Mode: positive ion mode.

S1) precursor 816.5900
m/z=184.0614, I=999 C8H10NO4+ / m/z=506.4669, I=30 / m/z=550.4570, I=135 / m/z=631.0633, I=66
m/z=631.6691, I=832 / m/z=632.5786, I=10 / m/z=675.5972, I=57 / m/z=756.6068, I=15
m/z=757.6451, I=14 / m/z=758.7789, I=37 / m/z=773.5652, I=10
Which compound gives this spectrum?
Best ion formula, uncertain: C48H83NO7P+. A better scan would help confirm this. Retention 1165 s.

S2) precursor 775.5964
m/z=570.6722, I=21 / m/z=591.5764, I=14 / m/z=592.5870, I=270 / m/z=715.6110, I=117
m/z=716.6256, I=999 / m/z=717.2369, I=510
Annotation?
Best ion formula, uncertain: C42H84N2O8P+. A better scan would help confirm this. Retention 1174 s.

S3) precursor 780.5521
m/z=95.0859, I=13 / m/z=146.9604, I=12 / m/z=146.9823, I=999 C2H5NaO4P+ / m/z=184.0739, I=73
m/z=339.2907, I=11 / m/z=439.2235, I=14 / m/z=441.2380, I=12 / m/z=465.2390, I=29
m/z=467.2544, I=16 / m/z=575.5055, I=415 C37H67O4+ / m/z=597.4875, I=799 / m/z=721.4800, I=244 C39H71NaO8P+
m/z=780.5538, I=101 precursor
What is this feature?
Likely formula C42H80NO8P ([M+Na]+, ion C42H80NNaO8P+). Retention 1150 s.

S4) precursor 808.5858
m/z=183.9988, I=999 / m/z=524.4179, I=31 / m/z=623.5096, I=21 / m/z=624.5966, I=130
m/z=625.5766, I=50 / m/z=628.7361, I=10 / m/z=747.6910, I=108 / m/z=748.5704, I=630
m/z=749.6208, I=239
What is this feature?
Best ion formula, uncertain: C46H83NO8P+. A better scan would help confirm this. Retention 1178 s.

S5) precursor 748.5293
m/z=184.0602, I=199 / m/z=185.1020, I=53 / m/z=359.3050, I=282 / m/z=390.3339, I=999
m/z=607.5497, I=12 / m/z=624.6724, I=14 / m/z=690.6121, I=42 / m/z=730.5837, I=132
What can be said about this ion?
Ion formula C43H75NO7P+; adduct and structure open. A better scan would help confirm this. Retention 1152 s.

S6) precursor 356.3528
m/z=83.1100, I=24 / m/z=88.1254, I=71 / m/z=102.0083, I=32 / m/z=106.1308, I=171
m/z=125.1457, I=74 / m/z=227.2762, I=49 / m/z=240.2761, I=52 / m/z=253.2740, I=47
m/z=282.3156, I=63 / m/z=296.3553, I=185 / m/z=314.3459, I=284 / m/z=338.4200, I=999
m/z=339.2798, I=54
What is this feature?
Ion formula C22H46NO2+; adduct and structure open. Much of the strong signal is not assigned to this ion. Retention 1157 s.

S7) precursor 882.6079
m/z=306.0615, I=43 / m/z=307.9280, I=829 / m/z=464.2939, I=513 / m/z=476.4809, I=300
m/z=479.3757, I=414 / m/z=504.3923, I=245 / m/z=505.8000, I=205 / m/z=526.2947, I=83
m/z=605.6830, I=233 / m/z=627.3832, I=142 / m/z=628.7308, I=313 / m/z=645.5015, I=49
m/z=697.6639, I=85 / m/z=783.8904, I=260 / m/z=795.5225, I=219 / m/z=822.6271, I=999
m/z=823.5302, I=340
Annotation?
Best ion formula, uncertain: C45H89NO13P+. This ion alone may not settle the call. Retention 1130 s.

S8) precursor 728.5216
m/z=95.0858, I=15 / m/z=146.9822, I=999 C2H5NaO4P+ / m/z=184.0740, I=17 / m/z=211.2061, I=20
m/z=239.2378, I=21 / m/z=413.2074, I=29 / m/z=441.2391, I=30 / m/z=523.4738, I=470 C33H63O4+
m/z=545.4558, I=513 / m/z=669.4487, I=234 C35H67NaO8P+ / m/z=728.5217, I=100 precursor
Annotation?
Likely formula C38H76NO8P ([M+Na]+, ion C38H76NNaO8P+). Likely class: Glycerophospholipids. Retention 1098 s.

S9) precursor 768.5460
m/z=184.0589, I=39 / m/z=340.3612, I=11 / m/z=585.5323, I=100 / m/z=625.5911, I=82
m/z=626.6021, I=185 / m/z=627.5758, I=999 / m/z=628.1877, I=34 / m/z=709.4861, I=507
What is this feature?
Best ion formula, uncertain: C43H77NO8P+. The selected precursor is its M+2 isotope peak. Retention 1168 s.

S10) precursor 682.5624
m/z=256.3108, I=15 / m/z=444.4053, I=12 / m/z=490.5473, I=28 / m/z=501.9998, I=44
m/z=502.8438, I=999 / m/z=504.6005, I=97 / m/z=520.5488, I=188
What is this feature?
Reads as inorganic or metal-containing ion. Retention 1151 s.

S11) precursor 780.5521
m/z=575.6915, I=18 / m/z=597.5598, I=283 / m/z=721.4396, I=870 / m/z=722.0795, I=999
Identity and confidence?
Ion formula C42H80NNaO8P+; adduct and structure open. A better scan would help confirm this. Much of the strong signal is not assigned to this ion. Retention 1129 s.

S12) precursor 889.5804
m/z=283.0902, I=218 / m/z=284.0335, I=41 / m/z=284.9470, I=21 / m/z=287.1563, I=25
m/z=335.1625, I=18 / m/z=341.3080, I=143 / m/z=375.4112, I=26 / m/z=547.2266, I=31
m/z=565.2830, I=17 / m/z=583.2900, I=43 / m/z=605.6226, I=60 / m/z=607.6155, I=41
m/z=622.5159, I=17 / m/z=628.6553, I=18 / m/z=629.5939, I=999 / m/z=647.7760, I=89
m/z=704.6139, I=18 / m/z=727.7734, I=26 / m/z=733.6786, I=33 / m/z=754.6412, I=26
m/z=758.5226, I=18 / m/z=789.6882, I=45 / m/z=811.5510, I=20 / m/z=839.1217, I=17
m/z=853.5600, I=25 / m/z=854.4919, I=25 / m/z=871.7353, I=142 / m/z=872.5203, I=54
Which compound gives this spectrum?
Best ion formula, uncertain: C47H86O13P+. A better scan would help confirm this. Retention 1121 s.

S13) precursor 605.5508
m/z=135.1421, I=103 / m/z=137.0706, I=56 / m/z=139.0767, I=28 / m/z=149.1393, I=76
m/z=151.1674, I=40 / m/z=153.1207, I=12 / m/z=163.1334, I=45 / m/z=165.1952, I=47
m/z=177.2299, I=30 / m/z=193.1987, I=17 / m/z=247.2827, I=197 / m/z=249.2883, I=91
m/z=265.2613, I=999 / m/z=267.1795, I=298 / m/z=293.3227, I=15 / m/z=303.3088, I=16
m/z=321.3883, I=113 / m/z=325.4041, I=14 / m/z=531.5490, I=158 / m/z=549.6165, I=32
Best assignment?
Ion formula C39H73O4+; adduct and structure open. A better scan would help confirm this. Much of the strong signal is not assigned to this ion. Retention 1144 s.

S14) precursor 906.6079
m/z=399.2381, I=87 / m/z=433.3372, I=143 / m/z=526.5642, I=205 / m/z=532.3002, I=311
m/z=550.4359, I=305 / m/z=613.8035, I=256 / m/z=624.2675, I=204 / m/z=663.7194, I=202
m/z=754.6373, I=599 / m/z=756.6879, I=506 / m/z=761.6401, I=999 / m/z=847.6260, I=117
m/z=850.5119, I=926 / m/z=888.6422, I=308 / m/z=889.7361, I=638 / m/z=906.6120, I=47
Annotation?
Best ion formula, uncertain: C47H89NO13P+. Much of the strong signal is not assigned to this ion. Retention 1117 s.

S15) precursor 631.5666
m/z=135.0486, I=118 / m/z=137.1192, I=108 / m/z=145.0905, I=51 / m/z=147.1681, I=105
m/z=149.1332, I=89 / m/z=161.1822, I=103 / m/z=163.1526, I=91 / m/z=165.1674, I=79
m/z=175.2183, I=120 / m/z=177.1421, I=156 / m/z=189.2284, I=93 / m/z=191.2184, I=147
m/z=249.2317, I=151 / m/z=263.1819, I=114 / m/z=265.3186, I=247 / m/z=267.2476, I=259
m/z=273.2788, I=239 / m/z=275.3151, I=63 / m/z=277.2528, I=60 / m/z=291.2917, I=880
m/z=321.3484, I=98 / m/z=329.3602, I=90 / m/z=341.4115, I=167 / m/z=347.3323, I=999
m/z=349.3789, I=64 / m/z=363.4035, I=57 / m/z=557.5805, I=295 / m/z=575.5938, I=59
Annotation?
Best ion formula, uncertain: C41H75O4+. Much of the strong signal is not assigned to this ion. Retention 1153 s.

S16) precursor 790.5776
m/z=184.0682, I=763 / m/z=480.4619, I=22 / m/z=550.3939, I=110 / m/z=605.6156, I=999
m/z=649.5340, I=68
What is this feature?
Best ion formula, uncertain: C46H81NO7P+. A better scan would help confirm this. Retention 1158 s.

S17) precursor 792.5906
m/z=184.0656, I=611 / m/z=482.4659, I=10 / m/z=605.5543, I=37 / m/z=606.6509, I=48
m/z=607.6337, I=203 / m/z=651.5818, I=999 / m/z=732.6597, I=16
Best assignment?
Best ion formula, uncertain: C46H83NO7P+. A better scan would help confirm this. Retention 1183 s.

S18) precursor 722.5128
m/z=184.0738, I=127 C5H15NO4P+ / m/z=185.0792, I=50 / m/z=186.0893, I=19 / m/z=266.2905, I=29
m/z=359.2933, I=356 / m/z=364.2991, I=999 C19H43NO3P+ / m/z=598.6243, I=15 / m/z=704.5500, I=158
What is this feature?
Best ion formula, uncertain: C41H73NO7P+. A better scan would help confirm this. Retention 1140 s.

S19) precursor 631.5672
m/z=91.0544, I=42 C7H7+ / m/z=93.0701, I=107 C7H9+ / m/z=95.0857, I=904 C7H11+ / m/z=97.0650, I=166 C6H9O+
m/z=97.1014, I=337 C7H13+ / m/z=105.0700, I=48 C8H9+ / m/z=107.0858, I=119 C8H11+ / m/z=109.1014, I=550 C8H13+
m/z=111.1171, I=135 C8H15+ / m/z=119.0858, I=80 C9H11+ / m/z=121.1014, I=186 C9H13+ / m/z=123.1171, I=286 C9H15+
m/z=133.1015, I=118 C10H13+ / m/z=135.1172, I=145 C10H15+ / m/z=137.1329, I=121 C10H17+ / m/z=147.1172, I=92 C11H15+
m/z=149.1329, I=58 C11H17+ / m/z=151.1488, I=61 C11H19+ / m/z=161.1329, I=169 C12H17+ / m/z=165.1642, I=42 C12H21+
m/z=175.1486, I=92 C13H19+ / m/z=191.1796, I=50 C14H23+ / m/z=207.2115, I=45 C15H27+ / m/z=267.2690, I=104 C18H35O+
m/z=273.2583, I=133 C20H33+ / m/z=341.3057, I=999 C21H41O3+ / m/z=395.3163, I=126 C24H43O4+ / m/z=631.5676, I=798 precursor
Identity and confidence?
Likely formula C41H76O5 ([M+H-H2O]+, ion C41H75O4+). Retention 1174 s.

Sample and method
Sample origin: Homo sapiens
MS platform: LTQ Orbitrap Velos
Preparation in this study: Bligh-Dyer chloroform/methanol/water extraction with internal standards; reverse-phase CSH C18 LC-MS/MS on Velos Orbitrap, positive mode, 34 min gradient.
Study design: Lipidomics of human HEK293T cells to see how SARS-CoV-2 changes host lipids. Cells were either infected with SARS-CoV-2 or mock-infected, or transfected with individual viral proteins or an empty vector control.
Time: 48 h
Material: cells
Strain: HEK293T
Treatment: viral protein E plasmid
Dataset: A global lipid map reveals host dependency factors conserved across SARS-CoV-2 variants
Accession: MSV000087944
